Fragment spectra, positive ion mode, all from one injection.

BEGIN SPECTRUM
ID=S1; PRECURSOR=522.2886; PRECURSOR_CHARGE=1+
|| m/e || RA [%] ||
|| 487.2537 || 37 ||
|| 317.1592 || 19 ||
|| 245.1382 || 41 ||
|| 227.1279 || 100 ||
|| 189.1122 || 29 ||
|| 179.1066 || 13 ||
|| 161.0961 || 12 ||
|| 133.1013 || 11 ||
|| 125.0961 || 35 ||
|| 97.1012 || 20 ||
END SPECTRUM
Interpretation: Best ion formula, uncertain: C24H44NO11+. RT 3.8 min.
Fragment ions: 487.2537 C24H39O10+; 317.1592 C15H25O7+; 245.1382 C12H21O5+; 227.1279 C12H19O4+; 189.1122 C9H17O4+; 179.1066 C11H15O2+; 161.0961 C11H13O+; 133.1013 C10H13+; 125.0961 C8H13O+; 97.1012 C7H13+

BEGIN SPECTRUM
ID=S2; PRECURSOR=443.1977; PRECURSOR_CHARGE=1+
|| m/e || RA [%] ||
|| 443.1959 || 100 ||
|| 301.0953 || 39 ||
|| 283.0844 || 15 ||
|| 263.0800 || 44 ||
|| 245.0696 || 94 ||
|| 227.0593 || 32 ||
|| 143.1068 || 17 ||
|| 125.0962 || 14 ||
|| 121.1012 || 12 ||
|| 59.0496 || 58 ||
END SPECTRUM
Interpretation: By mass alone: 125.0962 C8H13O+, 121.1012 C9H13+, 59.0496 C3H7O+. RT 3.8 min.

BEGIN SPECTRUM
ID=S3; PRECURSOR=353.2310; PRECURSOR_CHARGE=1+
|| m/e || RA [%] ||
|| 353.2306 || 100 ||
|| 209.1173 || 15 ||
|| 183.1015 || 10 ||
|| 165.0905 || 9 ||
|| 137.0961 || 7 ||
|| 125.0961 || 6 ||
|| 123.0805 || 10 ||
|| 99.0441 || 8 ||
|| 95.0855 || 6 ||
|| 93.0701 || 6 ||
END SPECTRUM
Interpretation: Best ion formula, uncertain: C18H34NaO5+. A better scan would help confirm this. RT 3.8 min.
Fragment ions: 353.2306 C18H34NaO5+ precursor; 183.1015 C10H15O3+; 165.0905 C10H13O2+; 137.0961 C9H13O+; 125.0961 C8H13O+; 99.0441 C5H7O2+; 95.0855 C7H11+; 93.0701 C7H9+

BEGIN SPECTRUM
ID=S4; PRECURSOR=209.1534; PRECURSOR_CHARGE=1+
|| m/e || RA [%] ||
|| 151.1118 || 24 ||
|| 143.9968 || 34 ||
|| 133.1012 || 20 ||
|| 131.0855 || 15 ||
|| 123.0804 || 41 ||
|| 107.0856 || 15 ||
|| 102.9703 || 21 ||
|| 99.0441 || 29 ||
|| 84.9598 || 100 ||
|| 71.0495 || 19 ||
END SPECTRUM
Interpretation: Likely formula C13H20O2 ([M+H]+, ion C13H21O2+). RT 3.8 min.
Fragment ions: 151.1118 C10H15O+; 133.1012 C10H13+; 131.0855 C10H11+; 107.0856 C8H11+; 99.0441 C5H7O2+; 71.0495 C4H7O+
Possible structures for C13H20O2 [M+H]+ (probability): CC(=O)C=CC12OC1(C)CCCC2(C)C: 10%; CC(=O)C=CC1C(C)=CC(O)CC1(C)C: 6%; not listed: 84%

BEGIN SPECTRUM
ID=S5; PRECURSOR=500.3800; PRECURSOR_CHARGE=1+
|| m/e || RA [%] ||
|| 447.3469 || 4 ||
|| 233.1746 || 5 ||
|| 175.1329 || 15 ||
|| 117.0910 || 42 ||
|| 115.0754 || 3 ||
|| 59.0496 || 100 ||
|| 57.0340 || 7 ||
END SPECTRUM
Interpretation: Likely PPG (8), CC(O)COC(C)COC(C)COC(C)COC(C)COC(C)COC(C)COC(C)CO (C24H50O9, [M+NH4]+). Class: Organooxygen compounds. RT 3.9 min.
Fragment ions: 233.1746 C12H25O4+; 175.1329 C9H19O3+; 117.0910 C6H13O2+; 59.0496 C3H7O+; 57.0340 C3H5O+
Possible structures for C24H50O9 [M+NH4]+ (probability): PPG (8), CC(O)COC(C)COC(C)COC(C)COC(C)COC(C)COC(C)COC(C)CO: 72%; CC(O)COC(C)COC(C)COC(C)COCC(C)OCC(C)OCC(C)OCC(C)O: 6%; not listed: 22%

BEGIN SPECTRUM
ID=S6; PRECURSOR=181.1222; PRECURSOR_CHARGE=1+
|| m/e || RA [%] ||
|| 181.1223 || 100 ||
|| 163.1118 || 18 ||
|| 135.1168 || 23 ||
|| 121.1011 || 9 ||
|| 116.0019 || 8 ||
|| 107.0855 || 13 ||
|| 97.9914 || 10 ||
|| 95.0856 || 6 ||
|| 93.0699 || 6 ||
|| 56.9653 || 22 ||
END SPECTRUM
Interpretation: [M+H]+ of C11H16O2; best candidate, uncertain: Dihydroactinidiolide, CC1(C)CCCC2(C)OC(=O)C=C12. RT 3.9 min.
Fragment ions: 181.1223 C11H17O2+ precursor; 163.1118 C11H15O+; 135.1168 C10H15+; 121.1011 C9H13+; 107.0855 C8H11+; 95.0856 C7H11+; 93.0699 C7H9+
Possible structures for C11H16O2 [M+H]+ (probability): Dihydroactinidiolide, CC1(C)CCCC2(C)OC(=O)C=C12: 53%; 6,6,8-trimethyl-2-oxabicyclo[3.3.1]non-7-en-3-one, CC1=CC(C)(C)C2CC(=O)OC1C2: 3%; 5-(but-3-en-1-yl)-3-propylfuran-2(5H)-one, C=CCCC1C=C(CCC)C(=O)O1: 3%; not listed: 41%

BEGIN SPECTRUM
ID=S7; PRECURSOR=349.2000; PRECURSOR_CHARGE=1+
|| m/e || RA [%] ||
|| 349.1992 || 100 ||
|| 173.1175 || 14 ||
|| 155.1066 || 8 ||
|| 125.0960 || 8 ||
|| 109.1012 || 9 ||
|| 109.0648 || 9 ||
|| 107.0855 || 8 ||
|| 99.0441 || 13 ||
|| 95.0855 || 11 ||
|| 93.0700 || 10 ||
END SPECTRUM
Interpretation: Ion formula C20H29O5+; adduct and structure open. A better scan would help confirm this. RT 3.9 min.
Fragment ions: 349.1992 C20H29O5+ precursor; 173.1175 C9H17O3+; 155.1066 C9H15O2+; 125.0960 C8H13O+; 109.1012 C8H13+; 109.0648 C7H9O+; 107.0855 C8H11+; 99.0441 C5H7O2+; 95.0855 C7H11+; 93.0700 C7H9+

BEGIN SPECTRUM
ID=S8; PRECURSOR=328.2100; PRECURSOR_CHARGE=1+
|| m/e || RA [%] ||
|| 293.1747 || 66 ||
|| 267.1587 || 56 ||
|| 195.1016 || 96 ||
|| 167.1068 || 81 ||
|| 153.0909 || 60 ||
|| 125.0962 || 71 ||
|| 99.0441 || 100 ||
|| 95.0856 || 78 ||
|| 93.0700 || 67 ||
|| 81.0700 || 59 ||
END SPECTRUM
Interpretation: Best ion formula, uncertain: C17H30NO5+. Another ion of the same compound would help confirm this. RT 3.9 min.
Fragment ions: 293.1747 C17H25O4+; 267.1587 C15H23O4+; 195.1016 C11H15O3+; 167.1068 C10H15O2+; 153.0909 C9H13O2+; 125.0962 C8H13O+; 99.0441 C5H7O2+; 95.0856 C7H11+; 93.0700 C7H9+; 81.0700 C6H9+

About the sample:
Source: Homo sapiens
Instrument: Q Exactive
This injection: clinical group: healthy; material: anal region; method: C18 positive ESI, Q Exactive; extract: ethanol-water (9:1)
Data set: Amerindians UrbanizationGradient
